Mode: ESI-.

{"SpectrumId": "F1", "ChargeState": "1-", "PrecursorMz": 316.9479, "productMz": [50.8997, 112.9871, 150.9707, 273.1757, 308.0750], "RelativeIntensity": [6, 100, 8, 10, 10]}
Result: Reads as inorganic or metal-containing ion. Retention 11.9 min. Collision energy 53.

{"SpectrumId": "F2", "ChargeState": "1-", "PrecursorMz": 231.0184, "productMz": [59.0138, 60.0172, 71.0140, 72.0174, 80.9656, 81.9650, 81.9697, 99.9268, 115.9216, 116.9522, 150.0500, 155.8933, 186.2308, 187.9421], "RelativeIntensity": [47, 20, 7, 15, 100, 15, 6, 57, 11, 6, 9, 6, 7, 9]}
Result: Small ions: 71.0140 C3H3O2-, 59.0138 C2H3O2-. Retention 12.1 min. Collision energy 53.

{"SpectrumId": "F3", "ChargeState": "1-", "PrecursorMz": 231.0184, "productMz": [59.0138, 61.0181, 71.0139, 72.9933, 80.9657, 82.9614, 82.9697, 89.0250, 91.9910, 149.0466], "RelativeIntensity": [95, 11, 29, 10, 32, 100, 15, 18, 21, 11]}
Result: Small ions: 149.0466 C6H5N4O-, 72.9933 C2HO3-, 71.0139 C3H3O2-, 59.0138 C2H3O2-. Retention 12.1 min. Collision energy 53.

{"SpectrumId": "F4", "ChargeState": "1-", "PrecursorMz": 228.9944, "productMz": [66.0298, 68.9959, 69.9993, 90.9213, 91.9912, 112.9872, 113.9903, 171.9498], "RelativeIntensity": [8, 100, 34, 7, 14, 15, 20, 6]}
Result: Tentative composition C4H3F6O4-. A better scan would help confirm this. Retention 12.3 min. Collision energy 53.
Peak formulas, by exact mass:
- 68.9959 = CF3-

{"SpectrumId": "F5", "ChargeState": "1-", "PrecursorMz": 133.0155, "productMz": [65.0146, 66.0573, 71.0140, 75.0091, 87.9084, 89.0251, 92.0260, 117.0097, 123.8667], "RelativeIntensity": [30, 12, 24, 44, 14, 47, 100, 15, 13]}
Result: Precursor loses CO2 to 89.0251. Small ions: 75.0091 C2H3O3-, 71.0140 C3H3O2-. Retention 12.4 min. Collision energy 53.

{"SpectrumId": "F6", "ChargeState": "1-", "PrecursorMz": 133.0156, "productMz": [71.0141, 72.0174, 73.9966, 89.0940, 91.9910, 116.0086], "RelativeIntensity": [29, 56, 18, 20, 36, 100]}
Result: Tentative composition C5HN4O-. A better scan would help confirm this. Some main peaks are unassigned, so the spectrum may be mixed. Retention 12.5 min. Collision energy 53.

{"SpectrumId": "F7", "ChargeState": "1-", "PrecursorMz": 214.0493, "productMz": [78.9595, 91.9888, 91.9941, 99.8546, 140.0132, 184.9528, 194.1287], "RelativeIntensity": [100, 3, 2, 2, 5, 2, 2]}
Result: [M-H]- of C5H14NO6P, probably glycerol-3-phosphoethanolamine, NCCOP(=O)(O)OCC(O)CO. Retention 12.7 min. Collision energy 53.
Peak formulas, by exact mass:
- 78.9595 = O3P- metaphosphate
Ranked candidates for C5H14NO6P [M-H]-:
- glycerol-3-phosphoethanolamine, NCCOP(=O)(O)OCC(O)CO (74%)
- not listed (26%)

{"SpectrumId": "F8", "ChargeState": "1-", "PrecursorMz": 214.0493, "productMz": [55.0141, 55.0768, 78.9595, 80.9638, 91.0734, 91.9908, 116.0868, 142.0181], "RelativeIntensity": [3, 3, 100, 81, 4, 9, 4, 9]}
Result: Tentative composition C5H13NO6P-. Retention 12.7 min. Collision energy 53.
Peak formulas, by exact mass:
- 78.9595 = O3P-

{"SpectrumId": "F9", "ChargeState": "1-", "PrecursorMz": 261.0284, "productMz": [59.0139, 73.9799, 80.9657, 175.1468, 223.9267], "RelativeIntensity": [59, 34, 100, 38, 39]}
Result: Tentative composition C6H13O9S-. Retention 12.9 min. Collision energy 53.
Peak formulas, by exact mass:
- 80.9657 = HO3S-
- 59.0139 = C2H3O2-
Ranked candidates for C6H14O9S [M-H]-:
- O=S(O)OC(O)C(O)C(O)C(O)C(O)CO (27%)
- 1,2,3,4,5,6-hexahydroxyhexane-2-sulfonic acid, O=S(=O)(O)C(O)(CO)C(O)C(O)C(O)CO (6%)
- not listed (67%)

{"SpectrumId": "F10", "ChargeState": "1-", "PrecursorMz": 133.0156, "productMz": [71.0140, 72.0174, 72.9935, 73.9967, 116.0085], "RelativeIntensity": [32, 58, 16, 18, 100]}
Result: Tentative composition C5HN4O-. A better scan would help confirm this. Some main peaks are unassigned, so the spectrum may be mixed. Retention 12.9 min. Collision energy 53.

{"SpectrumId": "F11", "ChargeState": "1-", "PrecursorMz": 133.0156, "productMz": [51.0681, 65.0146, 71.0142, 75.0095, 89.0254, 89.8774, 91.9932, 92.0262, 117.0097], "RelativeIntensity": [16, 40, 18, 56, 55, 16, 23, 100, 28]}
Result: Tentative composition C5HN4O-. Some main peaks are unassigned, so the spectrum may be mixed. Retention 12.9 min. Collision energy 53.

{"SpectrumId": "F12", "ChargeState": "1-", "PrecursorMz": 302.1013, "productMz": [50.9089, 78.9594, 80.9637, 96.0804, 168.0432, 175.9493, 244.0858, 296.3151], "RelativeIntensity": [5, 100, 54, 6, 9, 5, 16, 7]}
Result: Tentative composition C9H21NO8P-. Another ion of the same compound would help confirm this. Retention 13.4 min. Collision energy 53.
Peak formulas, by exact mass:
- 168.0432 = C4H11NO4P-
- 78.9594 = O3P-

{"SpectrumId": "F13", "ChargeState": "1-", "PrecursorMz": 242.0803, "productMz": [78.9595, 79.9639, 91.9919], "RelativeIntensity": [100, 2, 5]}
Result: Likely formula C7H18NO6P ([M-H]-, ion C7H17NO6P-). A better scan would help confirm this. Retention 13.5 min. Collision energy 53.
Peak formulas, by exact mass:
- 78.9595 = O3P-
Ranked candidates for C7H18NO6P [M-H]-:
- CN(C)CCOP(=O)(O)OCC(O)CO (30%)
- not listed (70%)

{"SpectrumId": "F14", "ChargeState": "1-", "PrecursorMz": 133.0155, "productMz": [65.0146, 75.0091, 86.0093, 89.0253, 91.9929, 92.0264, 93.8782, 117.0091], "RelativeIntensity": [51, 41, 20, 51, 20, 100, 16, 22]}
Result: Tentative composition C5HN4O-. A better scan would help confirm this. Some main peaks are unassigned, so the spectrum may be mixed. Retention 13.6 min. Collision energy 53.

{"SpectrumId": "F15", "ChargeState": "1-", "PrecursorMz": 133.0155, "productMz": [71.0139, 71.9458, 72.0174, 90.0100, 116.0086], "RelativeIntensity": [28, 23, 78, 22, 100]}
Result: Tentative composition C5HN4O-. A better scan would help confirm this. Some main peaks are unassigned, so the spectrum may be mixed. Retention 14.6 min. Collision energy 53.

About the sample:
Mass spectrometer: Thermo Q Exactive Orbitrap
This injection: run type: pooled QC; material: Duodenum; chromatography: HILIC; Merck SeQuant ZIC-HILIC (150 x 2.1 mm, 5 µm)
Project: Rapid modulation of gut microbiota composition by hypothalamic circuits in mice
